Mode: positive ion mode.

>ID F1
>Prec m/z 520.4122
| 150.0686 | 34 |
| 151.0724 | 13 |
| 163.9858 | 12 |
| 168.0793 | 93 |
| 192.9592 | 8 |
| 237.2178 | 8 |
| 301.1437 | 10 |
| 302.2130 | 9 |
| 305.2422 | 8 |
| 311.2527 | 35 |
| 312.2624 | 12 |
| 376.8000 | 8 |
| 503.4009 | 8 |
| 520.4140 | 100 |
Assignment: Tentative composition C28H59NO5P+. (p = 0.83). RT 522 s.
Candidates for C28H58NO5P [M+H]+, with the chance of each: CCCCCCCCCCCCCCCCCCCC(COP(=O)(O)CCCN(C)C)OC(C)=O (17%); something else (83%)

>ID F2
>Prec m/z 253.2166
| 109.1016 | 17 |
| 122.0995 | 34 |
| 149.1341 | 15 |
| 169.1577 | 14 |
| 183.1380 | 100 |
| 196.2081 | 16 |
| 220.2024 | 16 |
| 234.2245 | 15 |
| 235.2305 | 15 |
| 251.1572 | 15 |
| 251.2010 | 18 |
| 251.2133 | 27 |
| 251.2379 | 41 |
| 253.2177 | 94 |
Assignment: Main product ions: 183.1380 C11H19O2+, 149.1341 C11H17+, 109.1016 C8H13+. Tentative composition C16H29O2+. RT 532 s.

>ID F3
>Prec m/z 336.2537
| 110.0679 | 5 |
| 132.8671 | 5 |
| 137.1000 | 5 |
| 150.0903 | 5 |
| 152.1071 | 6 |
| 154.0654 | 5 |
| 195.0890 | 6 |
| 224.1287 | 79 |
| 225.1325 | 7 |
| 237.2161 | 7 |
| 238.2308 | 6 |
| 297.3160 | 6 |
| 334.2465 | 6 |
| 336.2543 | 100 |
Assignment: Ion C20H34NO3+, likely [M+H]+ of C20H33NO3; structure open. (p = 0.82). RT 536 s.

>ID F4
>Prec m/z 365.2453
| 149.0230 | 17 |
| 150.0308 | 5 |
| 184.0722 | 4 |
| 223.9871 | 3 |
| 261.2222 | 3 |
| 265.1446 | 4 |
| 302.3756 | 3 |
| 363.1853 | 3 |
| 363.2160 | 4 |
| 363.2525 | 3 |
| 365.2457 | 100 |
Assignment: Tentative formulas, best first: C18H38O5P+ (50% of fragment height). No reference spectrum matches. RT 592 s.

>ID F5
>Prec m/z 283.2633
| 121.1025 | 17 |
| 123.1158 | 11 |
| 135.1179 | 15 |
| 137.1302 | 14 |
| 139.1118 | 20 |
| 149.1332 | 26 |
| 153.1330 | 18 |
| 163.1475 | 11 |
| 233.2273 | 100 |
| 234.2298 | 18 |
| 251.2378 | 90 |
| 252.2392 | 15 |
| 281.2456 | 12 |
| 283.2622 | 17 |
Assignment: Neutral losses: CH4O to 251.2378. Tentatively the lipid FA 17:1 methyl ester (C18H34O2, [M+H]+). (p = 0.51). RT 594 s.

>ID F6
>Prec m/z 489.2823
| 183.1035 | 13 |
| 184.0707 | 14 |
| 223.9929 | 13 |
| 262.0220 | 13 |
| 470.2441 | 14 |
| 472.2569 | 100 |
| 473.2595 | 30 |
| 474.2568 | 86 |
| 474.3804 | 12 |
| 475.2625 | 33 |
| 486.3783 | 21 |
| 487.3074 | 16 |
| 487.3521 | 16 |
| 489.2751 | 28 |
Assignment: Neutral losses: NH3 to 472.2569. Tentative formulas, best first: C23H41N2O9+ (66% of fragment height). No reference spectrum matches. RT 600 s.

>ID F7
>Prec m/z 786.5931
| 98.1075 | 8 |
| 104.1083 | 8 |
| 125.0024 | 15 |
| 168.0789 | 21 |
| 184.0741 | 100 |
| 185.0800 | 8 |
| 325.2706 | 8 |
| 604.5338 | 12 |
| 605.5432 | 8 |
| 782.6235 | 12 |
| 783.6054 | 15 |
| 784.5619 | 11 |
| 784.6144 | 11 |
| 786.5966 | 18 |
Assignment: Tentative composition C44H85NO8P+. A better scan would help confirm this. (p = 0.84). RT 607 s.

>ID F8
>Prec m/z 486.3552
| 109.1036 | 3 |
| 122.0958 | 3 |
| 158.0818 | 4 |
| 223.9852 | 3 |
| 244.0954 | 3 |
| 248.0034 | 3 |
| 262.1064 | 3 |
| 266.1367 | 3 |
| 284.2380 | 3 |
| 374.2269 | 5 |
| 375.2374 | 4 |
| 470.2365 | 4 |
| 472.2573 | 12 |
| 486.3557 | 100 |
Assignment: The ion is C28H49NNaO4+. Another ion of the same compound would help confirm this. RT 629 s.

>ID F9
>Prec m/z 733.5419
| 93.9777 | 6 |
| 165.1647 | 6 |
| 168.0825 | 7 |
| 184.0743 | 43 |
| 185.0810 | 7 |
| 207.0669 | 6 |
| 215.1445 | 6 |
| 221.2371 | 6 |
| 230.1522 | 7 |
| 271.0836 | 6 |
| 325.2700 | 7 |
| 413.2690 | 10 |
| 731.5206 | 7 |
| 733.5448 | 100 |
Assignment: Low-mass fragments fit 165.1647 C12H21+. Formula: undetermined. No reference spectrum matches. RT 634 s.

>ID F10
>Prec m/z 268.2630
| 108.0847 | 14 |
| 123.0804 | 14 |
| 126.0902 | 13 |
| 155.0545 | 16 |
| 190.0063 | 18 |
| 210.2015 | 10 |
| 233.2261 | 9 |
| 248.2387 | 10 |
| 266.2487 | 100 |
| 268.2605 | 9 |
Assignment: Fragment formulas: 233.2261 C17H29+, 123.0804 C8H11O+. Tentative composition C17H34NO+. RT 638 s.

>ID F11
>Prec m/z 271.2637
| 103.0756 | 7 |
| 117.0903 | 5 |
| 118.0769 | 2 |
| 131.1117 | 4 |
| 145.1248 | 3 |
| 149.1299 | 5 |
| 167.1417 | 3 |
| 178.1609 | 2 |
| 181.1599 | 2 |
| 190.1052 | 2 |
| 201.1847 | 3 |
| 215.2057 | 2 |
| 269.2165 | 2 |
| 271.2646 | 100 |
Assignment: Peaks explained: 201.1847 C12H25O2+, 117.0903 C6H13O2+, 103.0756 C5H11O2+. [M+H]+ of C17H34O2; a weak lead is Methyl hexadecanoate, CCCCCCCCCCCCCCCC(=O)OC or something close to it. RT 640 s.

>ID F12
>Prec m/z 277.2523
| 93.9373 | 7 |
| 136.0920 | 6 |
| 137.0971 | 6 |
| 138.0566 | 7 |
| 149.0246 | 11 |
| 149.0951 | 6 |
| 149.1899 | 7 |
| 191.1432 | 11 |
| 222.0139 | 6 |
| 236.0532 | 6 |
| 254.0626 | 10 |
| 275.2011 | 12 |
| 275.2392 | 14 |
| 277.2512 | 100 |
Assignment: Assigned ions: 191.1432 C13H19O+, 149.0951 C10H13O+. Tentative composition C19H33O+. RT 654 s.

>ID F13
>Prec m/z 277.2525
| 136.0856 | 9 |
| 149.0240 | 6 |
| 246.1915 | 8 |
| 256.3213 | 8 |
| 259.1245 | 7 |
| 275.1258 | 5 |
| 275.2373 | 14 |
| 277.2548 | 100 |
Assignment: Tentative composition C19H33O+. RT 684 s.

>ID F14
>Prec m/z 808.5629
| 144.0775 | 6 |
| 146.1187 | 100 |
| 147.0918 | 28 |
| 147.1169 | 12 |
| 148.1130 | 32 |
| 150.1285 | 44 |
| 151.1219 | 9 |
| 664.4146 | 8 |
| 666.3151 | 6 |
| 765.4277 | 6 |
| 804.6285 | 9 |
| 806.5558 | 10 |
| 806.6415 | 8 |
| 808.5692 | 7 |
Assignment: Low-mass fragments fit 150.1285 C10H16N+, 148.1130 C10H14N+, 146.1187 C7H16NO2+. Formula: undetermined. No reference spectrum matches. RT 764 s.

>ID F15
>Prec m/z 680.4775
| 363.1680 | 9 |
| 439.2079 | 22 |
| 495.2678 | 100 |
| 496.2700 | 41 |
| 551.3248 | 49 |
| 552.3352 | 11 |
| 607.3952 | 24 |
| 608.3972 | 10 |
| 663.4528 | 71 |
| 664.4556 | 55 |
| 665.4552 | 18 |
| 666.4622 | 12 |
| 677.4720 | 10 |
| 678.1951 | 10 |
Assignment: Neutral losses: NH3 to 663.4528. Tentative composition C42H67NO4P+. (p = 0.86). RT 764 s.

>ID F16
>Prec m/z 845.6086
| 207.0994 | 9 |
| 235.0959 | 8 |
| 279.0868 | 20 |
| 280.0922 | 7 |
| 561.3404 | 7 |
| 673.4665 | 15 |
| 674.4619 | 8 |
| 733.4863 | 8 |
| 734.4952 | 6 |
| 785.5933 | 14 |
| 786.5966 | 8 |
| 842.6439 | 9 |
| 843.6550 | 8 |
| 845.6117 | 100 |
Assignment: Neutral losses: C2H4O2 to 785.5933. Formula: undetermined. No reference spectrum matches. RT 819 s.

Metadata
Species: Tunicata
Instrument: Bruker Maxis qTOF
Preparation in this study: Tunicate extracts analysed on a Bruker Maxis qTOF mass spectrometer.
Setting: South Africa marine collection
Method: Bruker Maxis qTOF
Material: tunicate extract
Dataset: South African Tunicate Collection
Accession: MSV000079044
